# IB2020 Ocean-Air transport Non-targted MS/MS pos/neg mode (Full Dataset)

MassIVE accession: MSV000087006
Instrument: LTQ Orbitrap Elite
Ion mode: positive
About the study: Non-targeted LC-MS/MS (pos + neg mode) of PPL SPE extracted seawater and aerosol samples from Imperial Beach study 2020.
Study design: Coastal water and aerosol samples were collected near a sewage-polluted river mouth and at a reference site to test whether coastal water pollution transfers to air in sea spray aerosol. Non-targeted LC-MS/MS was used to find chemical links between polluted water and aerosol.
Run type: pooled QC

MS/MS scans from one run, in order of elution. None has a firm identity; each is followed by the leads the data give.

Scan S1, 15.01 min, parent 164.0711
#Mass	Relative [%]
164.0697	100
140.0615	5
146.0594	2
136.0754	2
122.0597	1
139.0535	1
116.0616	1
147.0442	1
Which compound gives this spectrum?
Tentative composition C9H10NO2+.

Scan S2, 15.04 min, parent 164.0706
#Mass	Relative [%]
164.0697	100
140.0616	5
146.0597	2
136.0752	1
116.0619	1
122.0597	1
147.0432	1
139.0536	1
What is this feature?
Tentative composition C9H10NO2+.

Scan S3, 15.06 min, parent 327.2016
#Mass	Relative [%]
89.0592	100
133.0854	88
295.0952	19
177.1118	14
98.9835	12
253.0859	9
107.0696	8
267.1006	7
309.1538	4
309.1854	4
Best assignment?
[M+H]+ of C14H30O8; probably heptaethylene glycol, OCCOCCOCCOCCOCCOCCOCCO or a near isomer.
Peak assignments: 177.1118 = C8H17O4+ (C6H14O4 lost); 107.0696 = C4H11O3+; 89.0592 = C4H9O2+
Structure candidates for C14H30O8 [M+H]+, most likely first: 44% heptaethylene glycol, OCCOCCOCCOCCOCCOCCOCCO; 56% none of these

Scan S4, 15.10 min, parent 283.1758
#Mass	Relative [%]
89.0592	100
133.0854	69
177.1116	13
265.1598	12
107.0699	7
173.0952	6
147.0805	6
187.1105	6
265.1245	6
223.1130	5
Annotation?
Ranked ion formulas (unconfirmed): C12H27O7+ (score 0.67, explains 54%). If right, neutral C12H26O7, [M+H]+. If C12H27O7+: assigned ions: 177.1116 C8H17O4+, 147.0805 C10H11O+, 107.0699 C4H11O3+, 89.0592 C4H9O2+. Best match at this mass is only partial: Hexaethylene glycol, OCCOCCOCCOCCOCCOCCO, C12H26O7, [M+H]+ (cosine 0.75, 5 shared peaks).

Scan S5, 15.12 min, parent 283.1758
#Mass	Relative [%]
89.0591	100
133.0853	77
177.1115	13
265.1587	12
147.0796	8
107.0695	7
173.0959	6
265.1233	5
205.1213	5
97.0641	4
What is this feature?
Ranked ion formulas (unconfirmed): C12H27O7+ (score 0.66, explains 63%). If right, neutral C12H26O7, [M+H]+. If C12H27O7+: fragment formulas: 177.1115 C8H17O4+, 147.0796 C10H11O+, 107.0695 C4H11O3+, 97.0641 C6H9O+, 89.0591 C4H9O2+. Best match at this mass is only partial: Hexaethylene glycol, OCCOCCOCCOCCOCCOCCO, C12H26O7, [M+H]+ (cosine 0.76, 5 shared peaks).

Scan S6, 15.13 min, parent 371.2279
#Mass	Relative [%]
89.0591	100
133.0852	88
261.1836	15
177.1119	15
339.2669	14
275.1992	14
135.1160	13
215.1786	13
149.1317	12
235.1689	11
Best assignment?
[M+H]+ of C16H34O9; probably Octaethylene glycol, OCCOCCOCCOCCOCCOCCOCCOCCO or a near isomer.
Peak assignments: 235.1689 = C15H23O2+ (CH12O7 lost); 177.1119 = C8H17O4+ (C8H18O5 lost); 149.1317 = C11H17+; 135.1160 = C10H15+; 89.0591 = C4H9O2+
Structure candidates for C16H34O9 [M+H]+, most likely first: 36% Octaethylene glycol, OCCOCCOCCOCCOCCOCCOCCOCCO; 64% none of these

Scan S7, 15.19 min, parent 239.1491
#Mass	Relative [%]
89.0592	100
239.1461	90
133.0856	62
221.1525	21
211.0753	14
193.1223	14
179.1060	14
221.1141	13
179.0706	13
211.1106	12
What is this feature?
Low-mass fragments fit 89.0592 C4H9O2+. Ranked ion formulas (unconfirmed): C10H23O6+ (score 0.31, explains 38%). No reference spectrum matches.

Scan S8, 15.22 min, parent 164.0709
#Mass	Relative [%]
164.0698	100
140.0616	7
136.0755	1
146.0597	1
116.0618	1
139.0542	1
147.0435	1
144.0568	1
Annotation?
Tentative composition C9H10NO2+.

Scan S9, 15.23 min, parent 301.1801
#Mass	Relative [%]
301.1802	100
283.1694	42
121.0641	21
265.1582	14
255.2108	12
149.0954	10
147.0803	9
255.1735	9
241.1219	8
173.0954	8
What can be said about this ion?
Composition C19H25O3+; not identified further.
Peak assignments: 301.1802 = C19H25O3+ (precursor); 265.1582 = C19H21O+ (2 H2O lost); 255.1735 = C18H23O+ (CH2O2 lost); 241.1219 = C16H17O2+ (C3H8O lost); 173.0954 = C12H13O+ (C7H12O2 lost); 149.0954 = C10H13O+ (C9H12O2 lost); 147.0803 = C10H11O+ (C9H14O2 lost); 121.0641 = C8H9O+ (C11H16O2 lost)
Structure candidates for C19H24O3 [M+H]+, most likely first: 12% CC12C=CC(=O)C=C1CCC1C2C(O)CC2(C)C(=O)CCC12; 5% Testolactone, CC12CCC3C(CCC4=CC(=O)C=CC43C)C1CCC(=O)O2; 83% none of these

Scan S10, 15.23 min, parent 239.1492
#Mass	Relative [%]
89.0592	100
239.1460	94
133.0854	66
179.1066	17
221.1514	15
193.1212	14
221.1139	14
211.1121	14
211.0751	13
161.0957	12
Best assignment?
Low-mass fragments fit 89.0592 C4H9O2+. Ranked ion formulas (unconfirmed): C10H23O6+ (score 0.14, explains 31%). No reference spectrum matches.

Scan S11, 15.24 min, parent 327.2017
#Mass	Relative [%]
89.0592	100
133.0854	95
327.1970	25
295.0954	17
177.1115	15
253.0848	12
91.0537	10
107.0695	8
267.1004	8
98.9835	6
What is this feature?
[M+H]+ of C14H30O8; probably heptaethylene glycol, OCCOCCOCCOCCOCCOCCOCCO or a near isomer.
Peak assignments: 327.1970 = C14H31O8+ (precursor); 177.1115 = C8H17O4+ (C6H14O4 lost); 107.0695 = C4H11O3+; 91.0537 = C7H7+; 89.0592 = C4H9O2+
Structure candidates for C14H30O8 [M+H]+, most likely first: 45% heptaethylene glycol, OCCOCCOCCOCCOCCOCCOCCO; 55% none of these

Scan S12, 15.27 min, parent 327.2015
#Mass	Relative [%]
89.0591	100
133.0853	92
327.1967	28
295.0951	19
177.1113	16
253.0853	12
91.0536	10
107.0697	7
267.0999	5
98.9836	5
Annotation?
[M+H]+ of C14H30O8; probably heptaethylene glycol, OCCOCCOCCOCCOCCOCCOCCO or a near isomer.
Peak assignments: 327.1967 = C14H31O8+ (precursor); 177.1113 = C8H17O4+ (C6H14O4 lost); 107.0697 = C4H11O3+; 91.0536 = C7H7+; 89.0591 = C4H9O2+
Structure candidates for C14H30O8 [M+H]+, most likely first: 45% heptaethylene glycol, OCCOCCOCCOCCOCCOCCOCCO; 55% none of these

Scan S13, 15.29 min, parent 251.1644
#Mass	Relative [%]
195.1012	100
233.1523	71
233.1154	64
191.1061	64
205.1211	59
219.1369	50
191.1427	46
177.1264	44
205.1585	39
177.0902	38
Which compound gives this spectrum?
Precursor loses H2O to 233.1523, CH4O to 219.1369, C2H6O to 205.1211, C4H8 to 195.1012. Formula: undetermined. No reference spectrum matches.

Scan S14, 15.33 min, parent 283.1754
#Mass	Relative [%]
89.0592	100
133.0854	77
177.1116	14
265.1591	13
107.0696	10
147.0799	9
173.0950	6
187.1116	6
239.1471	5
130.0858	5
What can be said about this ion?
Ranked ion formulas (unconfirmed): C12H27O7+ (score 0.59, explains 66%). If right, neutral C12H26O7, [M+H]+. If C12H27O7+: fragments: 239.1471 C10H23O6+, 177.1116 C8H17O4+, 147.0799 C10H11O+, 107.0696 C4H11O3+, 89.0592 C4H9O2+. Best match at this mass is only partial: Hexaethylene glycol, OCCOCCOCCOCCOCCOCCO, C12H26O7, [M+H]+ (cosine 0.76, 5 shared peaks).

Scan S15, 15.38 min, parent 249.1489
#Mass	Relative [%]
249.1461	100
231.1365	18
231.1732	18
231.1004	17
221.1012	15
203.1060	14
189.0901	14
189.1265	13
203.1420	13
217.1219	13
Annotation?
C15H21O3+; most likely C15H20O3 as [M+H]+. No structure assigned.
Peak assignments: 249.1461 = C15H21O3+ (precursor); 231.1365 = C15H19O2+ (H2O lost); 217.1219 = C14H17O2+ (CH4O lost); 203.1420 = C14H19O+ (CH2O2 lost); 203.1060 = C13H15O2+ (C2H6O lost); 189.1265 = C13H17O+ (C2H4O2 lost); 189.0901 = C12H13O2+ (C3H8O lost)
